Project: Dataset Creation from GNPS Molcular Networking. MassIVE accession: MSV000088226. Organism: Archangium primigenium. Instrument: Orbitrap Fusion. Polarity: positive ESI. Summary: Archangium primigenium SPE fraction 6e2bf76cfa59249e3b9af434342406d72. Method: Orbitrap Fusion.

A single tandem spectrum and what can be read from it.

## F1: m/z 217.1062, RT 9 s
57.0697, Intensität 142 "C4H9+";
71.0490, Intensität 117 "C4H7O+";
89.0594, Intensität 210 "C4H9O2+";
90.0546, Intensität 135;
101.0593, Intensität 173 "C5H9O2+";
105.0695, Intensität 140 "C8H9+";
111.0437, Intensität 502 "C6H7O2+";
119.0851, Intensität 130 "C9H11+ (CH6O5 lost)";
129.0542, Intensität 252 "C6H9O3+ (C4H8O2 lost)";
143.0852, Intensität 143;
155.0698, Intensität 774 "C8H11O3+ (C2H6O2 lost)";
157.1007, Intensität 137;
159.1163, Intensität 137;
170.1534, Intensität 447;
173.0803, Intensität 999 "C8H13O4+ (C2H4O lost)";
199.0960, Intensität 117 "C10H15O4+ (H2O lost)";
199.1476, Intensität 412;
217.1066, Intensität 790 "precursor"
Annotation: Ion C10H17O5+, likely [M+H]+ of C10H16O5; structure open.
Possible structures for C10H16O5 [M+H]+ (probability): Lactone G (AA-DEG), O=C1CCCCC(=O)OCCOCCO1 (0.21); none of these (0.79)
